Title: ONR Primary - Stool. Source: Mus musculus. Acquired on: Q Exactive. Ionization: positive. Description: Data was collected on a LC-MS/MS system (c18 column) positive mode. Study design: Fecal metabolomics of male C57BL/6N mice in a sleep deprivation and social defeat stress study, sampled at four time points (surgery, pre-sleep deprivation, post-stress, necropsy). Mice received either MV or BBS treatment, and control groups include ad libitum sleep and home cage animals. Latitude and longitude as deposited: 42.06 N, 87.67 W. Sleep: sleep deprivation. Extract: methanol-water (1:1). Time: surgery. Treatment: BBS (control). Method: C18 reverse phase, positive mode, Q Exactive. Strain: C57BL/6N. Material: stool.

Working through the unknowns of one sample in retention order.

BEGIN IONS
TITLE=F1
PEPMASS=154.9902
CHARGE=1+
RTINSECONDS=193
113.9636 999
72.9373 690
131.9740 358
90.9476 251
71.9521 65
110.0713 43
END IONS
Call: Reads as inorganic or metal-containing ion. Estimated probability 0.80.

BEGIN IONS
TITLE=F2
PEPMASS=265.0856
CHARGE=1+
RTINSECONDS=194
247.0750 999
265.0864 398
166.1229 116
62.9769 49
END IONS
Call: Ion formula probably C17H13O3+. Estimated probability 0.72.
Peak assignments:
247.0750: C17H11O2+ (loss of H2O)
265.0864: C17H13O3+ (precursor)

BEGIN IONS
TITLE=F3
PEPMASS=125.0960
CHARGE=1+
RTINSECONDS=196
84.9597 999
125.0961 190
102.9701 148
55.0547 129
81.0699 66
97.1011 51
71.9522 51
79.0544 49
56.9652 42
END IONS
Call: Likely formula C8H12O ([M+H]+, ion C8H13O+). Some main peaks are unassigned, so the spectrum may be mixed.

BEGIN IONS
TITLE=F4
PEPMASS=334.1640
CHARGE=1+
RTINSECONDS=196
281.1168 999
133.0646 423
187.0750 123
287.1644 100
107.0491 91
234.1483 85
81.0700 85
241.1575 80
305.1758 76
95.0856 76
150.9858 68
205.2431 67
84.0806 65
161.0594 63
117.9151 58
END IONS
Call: Likely formula C18H20O5 ([M+NH4]+, ion C18H24NO5+). Estimated probability 0.75.
Chance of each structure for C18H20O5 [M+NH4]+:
O=C(O)C(Cc1cccc(O)c1)C(CO)Cc1cccc(O)c1 (in silico): 0.14
something else: 0.86
Peak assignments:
81.0700: C6H9+
95.0856: C7H11+
107.0491: C7H7O+
133.0646: C9H9O+
161.0594: C10H9O2+
187.0750: C12H11O2+
234.1483: C14H20NO2+
241.1575: C17H21O+ (loss of CH3NO4)
281.1168: C18H17O3+ (loss of 2 H2O + NH3)

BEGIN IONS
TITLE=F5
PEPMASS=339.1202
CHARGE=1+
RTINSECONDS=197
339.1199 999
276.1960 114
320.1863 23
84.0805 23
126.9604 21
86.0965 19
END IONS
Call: By mass alone: 86.0965 C5H12N+, 84.0805 C5H10N+.

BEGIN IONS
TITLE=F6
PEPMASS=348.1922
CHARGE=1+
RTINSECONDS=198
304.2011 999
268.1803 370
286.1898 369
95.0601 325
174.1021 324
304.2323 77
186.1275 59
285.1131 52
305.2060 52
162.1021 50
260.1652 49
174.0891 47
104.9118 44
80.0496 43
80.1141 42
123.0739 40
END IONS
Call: By mass alone: 174.1021 C10H12N3+, 162.1021 C9H12N3+, 95.0601 C5H7N2+. Tentative formulas, best first: C18H26N3O4+ (77% of fragment height).

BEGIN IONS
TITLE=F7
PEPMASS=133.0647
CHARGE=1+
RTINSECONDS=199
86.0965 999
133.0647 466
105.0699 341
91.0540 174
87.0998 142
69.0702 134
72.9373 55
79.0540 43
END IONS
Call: Neutral losses: CO to 105.0699, C2H2O to 91.0540. By mass alone: 105.0699 C8H9+, 91.0540 C7H7+, 86.0965 C5H12N+, 69.0702 C5H9+.

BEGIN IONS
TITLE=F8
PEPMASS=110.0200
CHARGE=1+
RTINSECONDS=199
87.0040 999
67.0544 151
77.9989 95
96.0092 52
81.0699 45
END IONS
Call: Likely magnesium adduct ion: MgC2H4N3O+. A better scan would help confirm this. Estimated probability 0.90.

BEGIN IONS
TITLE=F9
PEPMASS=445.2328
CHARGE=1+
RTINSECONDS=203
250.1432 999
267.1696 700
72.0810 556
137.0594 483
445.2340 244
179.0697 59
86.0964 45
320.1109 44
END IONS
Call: Tentatively JBIR-94, COc1cc(CCC(=O)NCCCCNC(=O)CCc2ccc(O)c(OC)c2)ccc1O (C24H32N2O6, [M+H]+). Estimated probability 0.69.
Chance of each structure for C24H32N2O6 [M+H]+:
JBIR-94, COc1cc(CCC(=O)NCCCCNC(=O)CCc2ccc(O)c(OC)c2)ccc1O: 0.69
something else: 0.31
Peak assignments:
72.0810: C4H10N+
86.0964: C5H12N+
137.0594: C8H9O2+
179.0697: C10H11O3+
250.1432: C14H20NO3+
267.1696: C14H23N2O3+
445.2340: C24H33N2O6+ (precursor)

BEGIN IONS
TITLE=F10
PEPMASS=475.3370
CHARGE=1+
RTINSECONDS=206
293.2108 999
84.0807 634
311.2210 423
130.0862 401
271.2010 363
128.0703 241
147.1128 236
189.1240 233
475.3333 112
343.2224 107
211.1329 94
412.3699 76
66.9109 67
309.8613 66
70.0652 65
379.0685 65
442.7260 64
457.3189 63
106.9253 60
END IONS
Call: Ion formula probably C24H47N2O7+. Estimated probability 0.59.
Peak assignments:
70.0652: C4H8N+
84.0807: C5H10N+
128.0703: C6H10NO2+
130.0862: C6H12NO2+
147.1128: C6H15N2O2+
189.1240: C8H17N2O3+
211.1329: C12H19O3+
271.2010: C14H27N2O3+
311.2210: C18H31O4+
343.2224: C17H31N2O5+
475.3333: C24H47N2O7+ (precursor)

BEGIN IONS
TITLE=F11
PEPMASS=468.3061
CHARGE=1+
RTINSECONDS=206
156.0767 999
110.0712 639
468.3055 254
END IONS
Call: Ion formula probably C24H42N3O6+. Likely class: Carboxylic acids and derivatives. Estimated probability 0.88.
Chance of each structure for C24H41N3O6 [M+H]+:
CCCCCCCCC1OOC(CCCCCCCC(=O)NC(Cc2cnc[nH]2)C(=O)O)O1 (in silico): 0.12
something else: 0.88
Peak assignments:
110.0712: C5H8N3+
156.0767: C6H10N3O2+
468.3055: C24H42N3O6+ (precursor)

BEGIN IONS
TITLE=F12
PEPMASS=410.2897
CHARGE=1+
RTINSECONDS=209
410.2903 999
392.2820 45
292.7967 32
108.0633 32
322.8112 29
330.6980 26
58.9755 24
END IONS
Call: Ion formula probably C23H40NO5+. A better scan would help confirm this.

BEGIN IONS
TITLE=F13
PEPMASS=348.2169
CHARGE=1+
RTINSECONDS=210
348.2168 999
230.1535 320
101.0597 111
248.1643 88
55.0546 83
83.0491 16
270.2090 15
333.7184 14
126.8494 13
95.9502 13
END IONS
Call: Ion formula probably C20H30NO4+. Estimated probability 0.89.
Chance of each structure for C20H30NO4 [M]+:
O=C(O)CCCCCCCC=Cc1cccc[n+]1CCCCC(=O)O (in silico): 0.13
O=C(O)CCCCCCCC=Cc1ccc[n+](CCCCC(=O)O)c1 (in silico): 0.04
something else: 0.83
Peak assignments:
55.0546: C4H7+
83.0491: C5H7O+
101.0597: C5H9O2+
230.1535: C15H20NO+
248.1643: C15H22NO2+
348.2168: C20H30NO4+ (precursor)

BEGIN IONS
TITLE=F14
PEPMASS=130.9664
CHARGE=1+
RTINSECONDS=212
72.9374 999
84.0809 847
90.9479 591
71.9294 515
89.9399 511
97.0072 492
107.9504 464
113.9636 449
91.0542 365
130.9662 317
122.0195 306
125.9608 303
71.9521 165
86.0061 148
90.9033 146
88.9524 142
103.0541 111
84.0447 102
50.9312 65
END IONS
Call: Reads as inorganic or metal-containing ion. Estimated probability 0.80.

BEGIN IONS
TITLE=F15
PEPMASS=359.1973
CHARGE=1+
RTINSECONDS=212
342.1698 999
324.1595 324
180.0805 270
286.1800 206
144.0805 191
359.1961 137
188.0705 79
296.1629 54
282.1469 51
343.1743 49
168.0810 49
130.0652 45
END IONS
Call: Likely formula C20H26N2O4 ([M+H]+, ion C20H27N2O4+). Estimated probability 0.75.
Chance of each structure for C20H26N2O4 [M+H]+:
O=C(O)CCCCCCCC1NC(C(=O)O)Cc2c1[nH]c1ccccc21 (in silico): 0.15
something else: 0.85
Peak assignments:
130.0652: C9H8N+
144.0805: C10H10N+
168.0810: C12H10N+
180.0805: C13H10N+
188.0705: C11H10NO2+
286.1800: C18H24NO2+ (loss of C2H3NO2)
296.1629: C19H22NO2+ (loss of CH5NO2)
324.1595: C20H22NO3+ (loss of H2O + NH3)
342.1698: C20H24NO4+ (loss of NH3)
359.1961: C20H27N2O4+ (precursor)

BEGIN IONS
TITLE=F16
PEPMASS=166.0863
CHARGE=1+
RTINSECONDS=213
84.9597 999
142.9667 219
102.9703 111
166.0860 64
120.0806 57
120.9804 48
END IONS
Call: Composition C9H12NO2+; not identified further. Some main peaks are unassigned, so the spectrum may be mixed.
